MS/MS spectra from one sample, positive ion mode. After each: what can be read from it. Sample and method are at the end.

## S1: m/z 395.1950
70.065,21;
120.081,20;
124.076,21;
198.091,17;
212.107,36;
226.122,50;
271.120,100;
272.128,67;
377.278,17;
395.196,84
Candidate ion formulas, none certain: C23H27N2O4+ (score 0.22, explains 92%). Fragments with one fitting formula: 124.076 C7H10NO+, 120.081 C8H10N+, 70.065 C4H8N+. Eluted at 339 s.

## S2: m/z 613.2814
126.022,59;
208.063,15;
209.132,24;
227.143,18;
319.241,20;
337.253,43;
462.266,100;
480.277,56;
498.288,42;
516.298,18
Ion formula C26H49N2O10S2+; adduct and structure open. Likely class: Steroids and steroid derivatives. Eluted at 341 s.
Peaks: 126.022 C2H8NO3S+; 208.063 C7H14NO4S+; 227.143 C16H19O+; 516.298 C26H46NO7S+ loss of H3NO3S

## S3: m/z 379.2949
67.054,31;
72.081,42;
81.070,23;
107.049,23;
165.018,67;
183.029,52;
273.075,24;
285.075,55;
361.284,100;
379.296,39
Best ion formula, uncertain: C22H39N2O3+. This scan alone may not settle the call. Eluted at 341 s.
Peaks: 67.054 C5H7+; 72.081 C4H10N+; 81.070 C6H9+; 107.049 C7H7O+; 361.284 C22H37N2O2+ loss of H2O; 379.296 precursor

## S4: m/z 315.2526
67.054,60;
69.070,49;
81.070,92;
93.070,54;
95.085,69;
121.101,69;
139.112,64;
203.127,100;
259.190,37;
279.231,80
A weak lead: FA 18:1;O2, C18H34O4, [M+H]+. Eluted at 342 s.
Peaks: 67.054 C5H7+; 69.070 C5H9+; 81.070 C6H9+; 93.070 C7H9+; 95.085 C7H11+; 121.101 C9H13+ loss of C9H22O4; 139.112 C9H15O+ loss of C9H20O3; 203.127 C10H19O4+ loss of C8H16; 259.190 C14H27O4+ loss of C4H8; 279.231 C18H31O2+ loss of 2 H2O

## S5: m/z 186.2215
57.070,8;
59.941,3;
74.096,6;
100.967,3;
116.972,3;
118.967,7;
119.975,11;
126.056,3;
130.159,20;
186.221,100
Ion formula C12H28N+; adduct and structure open. Eluted at 343 s.

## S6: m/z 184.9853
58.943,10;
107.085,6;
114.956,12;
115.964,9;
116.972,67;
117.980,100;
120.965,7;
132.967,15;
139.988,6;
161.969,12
Likely inorganic or metal-containing ion. Eluted at 344 s.

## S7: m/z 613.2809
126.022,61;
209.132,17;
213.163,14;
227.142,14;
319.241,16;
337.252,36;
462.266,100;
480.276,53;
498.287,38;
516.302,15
Tentatively 3-Sulfocholyltaurine, CC(CCC(=O)NCCS(=O)(=O)O)C1CCC2C3C(O)CC4CC(OS(=O)(=O)O)CCC4(C)C3CC(O)C12C or a related isomer (C26H45NO10S2, [M+NH4]+). Likely class: Steroids and steroid derivatives. Eluted at 345 s.
Ranked candidates for C26H45NO10S2 [M+NH4]+: 3-Sulfocholyltaurine, CC(CCC(=O)NCCS(=O)(=O)O)C1CCC2C3C(O)CC4CC(OS(=O)(=O)O)CCC4(C)C3CC(O)C12C, p=0.26; CC(CCC(=O)NCCS(=O)(=O)O)C1CCC2C3C(OS(=O)(=O)O)CC4CC(O)CCC4(C)C3CC(O)C12C, p=0.16; not listed, p=0.58
Peaks: 126.022 C2H8NO3S+; 213.163 C16H21+; 227.142 C16H19O+; 516.302 C25H44N2O9+•

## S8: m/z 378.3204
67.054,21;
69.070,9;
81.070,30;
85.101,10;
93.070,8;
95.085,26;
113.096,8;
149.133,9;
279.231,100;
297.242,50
Best ion formula, uncertain: C20H44NO5+. This ion alone may not settle the call. Eluted at 347 s.
Peaks: 67.054 C5H7+; 69.070 C5H9+; 81.070 C6H9+; 85.101 C6H13+; 93.070 C7H9+; 95.085 C7H11+; 113.096 C7H13O+; 149.133 C11H17+; 279.231 C18H31O2+ loss of C2H13NO3; 297.242 C18H33O3+ loss of C2H11NO2

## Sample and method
Sample origin: Mus musculus
MS platform: Q Exactive
Study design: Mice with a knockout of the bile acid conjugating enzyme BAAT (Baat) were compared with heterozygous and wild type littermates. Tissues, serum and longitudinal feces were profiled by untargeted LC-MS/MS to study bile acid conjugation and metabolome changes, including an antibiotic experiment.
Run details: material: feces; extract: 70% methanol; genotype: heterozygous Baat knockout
Study: BAAT knockout mouse metabolome
Tags: Mouse, bile acid, BAAT
MassIVE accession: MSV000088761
